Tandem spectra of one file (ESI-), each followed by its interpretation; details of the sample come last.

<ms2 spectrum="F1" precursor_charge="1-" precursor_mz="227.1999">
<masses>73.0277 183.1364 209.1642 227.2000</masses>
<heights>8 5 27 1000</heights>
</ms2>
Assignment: Best ion formula, uncertain: C14H27O2-. This scan alone may not settle the call. tR 138 s. CE 35.

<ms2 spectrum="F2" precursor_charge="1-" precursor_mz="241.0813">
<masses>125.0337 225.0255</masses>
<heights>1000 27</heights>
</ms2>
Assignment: Likely Thymidine, Cc1cn(C2CC(O)C(CO)O2)c(=O)[nH]c1=O (C10H14N2O5, [M-H]-). Likely class: Pyrimidine nucleosides. tR 167 s. CE 35.
Structure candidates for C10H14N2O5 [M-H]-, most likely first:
0.75 Thymidine, Cc1cn(C2CC(O)C(CO)O2)c(=O)[nH]c1=O
0.25 none of these

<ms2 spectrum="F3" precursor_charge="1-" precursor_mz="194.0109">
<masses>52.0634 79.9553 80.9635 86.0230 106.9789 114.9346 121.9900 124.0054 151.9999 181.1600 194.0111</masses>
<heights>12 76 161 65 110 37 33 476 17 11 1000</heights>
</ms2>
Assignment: C5H8NO5S-; most likely C5H9NO5S as [M-H]-. No structure assigned. tR 151 s. CE 35.

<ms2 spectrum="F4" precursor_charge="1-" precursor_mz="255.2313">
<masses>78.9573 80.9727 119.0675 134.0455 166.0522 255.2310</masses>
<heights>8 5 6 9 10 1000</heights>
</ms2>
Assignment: Best ion formula, uncertain: C16H31O2-. tR 151 s. CE 35.

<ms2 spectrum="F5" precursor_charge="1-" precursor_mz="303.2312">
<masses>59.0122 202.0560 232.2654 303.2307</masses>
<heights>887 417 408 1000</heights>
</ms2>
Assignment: Best ion formula, uncertain: C20H31O2-. Much of the strong signal is not assigned to this ion. tR 128 s. CE 35.

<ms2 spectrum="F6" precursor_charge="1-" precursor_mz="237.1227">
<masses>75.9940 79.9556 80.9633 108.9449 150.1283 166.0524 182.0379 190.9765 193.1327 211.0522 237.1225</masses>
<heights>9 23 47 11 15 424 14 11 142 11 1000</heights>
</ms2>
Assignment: Best ion formula, uncertain: C12H17N2O3-. This scan alone may not settle the call. tR 144 s. CE 35.

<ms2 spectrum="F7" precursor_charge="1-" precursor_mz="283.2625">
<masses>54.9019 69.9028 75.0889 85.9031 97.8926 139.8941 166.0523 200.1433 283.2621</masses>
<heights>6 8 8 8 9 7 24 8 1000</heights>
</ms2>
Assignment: Best ion formula, uncertain: C18H35O2-. tR 163 s. CE 35.

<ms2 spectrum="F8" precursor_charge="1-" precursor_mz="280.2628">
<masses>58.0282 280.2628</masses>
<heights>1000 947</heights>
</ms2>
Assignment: Best ion formula, uncertain: C18H34NO-. Much of the strong signal is not assigned to this ion. tR 160 s. CE 35.

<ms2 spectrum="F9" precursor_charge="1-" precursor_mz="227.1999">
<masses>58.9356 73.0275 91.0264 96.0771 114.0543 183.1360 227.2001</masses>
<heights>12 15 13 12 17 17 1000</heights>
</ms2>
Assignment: Best ion formula, uncertain: C14H27O2-. tR 164 s. CE 35.

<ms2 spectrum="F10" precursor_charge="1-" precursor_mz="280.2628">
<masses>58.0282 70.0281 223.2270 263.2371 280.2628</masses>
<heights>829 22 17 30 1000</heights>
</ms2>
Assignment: Composition C18H34NO-; not identified further. tR 135 s. CE 35.

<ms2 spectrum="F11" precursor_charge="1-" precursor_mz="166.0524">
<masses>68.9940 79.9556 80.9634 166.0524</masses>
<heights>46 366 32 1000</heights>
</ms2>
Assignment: Reads as inorganic or metal-containing ion. This scan alone may not settle the call. tR 154 s. CE 35.

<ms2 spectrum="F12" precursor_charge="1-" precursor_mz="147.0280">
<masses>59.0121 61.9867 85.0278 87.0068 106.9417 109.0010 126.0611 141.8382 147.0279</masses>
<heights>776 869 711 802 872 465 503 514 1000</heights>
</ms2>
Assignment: Best ion formula, uncertain: C5H7O5-. This scan alone may not settle the call. Much of the strong signal is not assigned to this ion. The spectrum may be mixed. tR 167 s. CE 35.

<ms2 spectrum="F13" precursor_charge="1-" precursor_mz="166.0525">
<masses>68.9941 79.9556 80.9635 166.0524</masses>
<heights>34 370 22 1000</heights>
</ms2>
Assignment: Reads as inorganic or metal-containing ion. This scan alone may not settle the call. tR 129 s. CE 35.

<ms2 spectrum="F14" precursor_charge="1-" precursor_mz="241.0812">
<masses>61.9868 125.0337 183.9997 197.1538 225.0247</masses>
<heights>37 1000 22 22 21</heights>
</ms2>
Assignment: Likely Thymidine, Cc1cn(C2CC(O)C(CO)O2)c(=O)[nH]c1=O (C10H14N2O5, [M-H]-). Likely class: Pyrimidine nucleosides. tR 141 s. CE 35.
Structure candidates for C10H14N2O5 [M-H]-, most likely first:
0.75 Thymidine, Cc1cn(C2CC(O)C(CO)O2)c(=O)[nH]c1=O
0.25 none of these

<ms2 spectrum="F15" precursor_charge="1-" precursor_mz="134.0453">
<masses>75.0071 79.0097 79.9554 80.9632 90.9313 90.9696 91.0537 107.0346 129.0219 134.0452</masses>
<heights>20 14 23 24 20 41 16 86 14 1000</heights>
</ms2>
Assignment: Composition C4H8NO4-; not identified further. This scan alone may not settle the call. tR 151 s. CE 35.

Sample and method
Organism: Mus musculus
Mass spectrometer: Thermo Q Exactive Orbitrap
Preparation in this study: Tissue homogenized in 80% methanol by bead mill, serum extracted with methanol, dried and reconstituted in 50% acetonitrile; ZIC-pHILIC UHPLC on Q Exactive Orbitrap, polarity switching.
Treatment: 13C-glucose infusion of dam for 3 hours
Genotype: wild type dam
Health: normal pregnancy (euglycemic)
Time: embryonic day 18
Material: fetal brain
Title: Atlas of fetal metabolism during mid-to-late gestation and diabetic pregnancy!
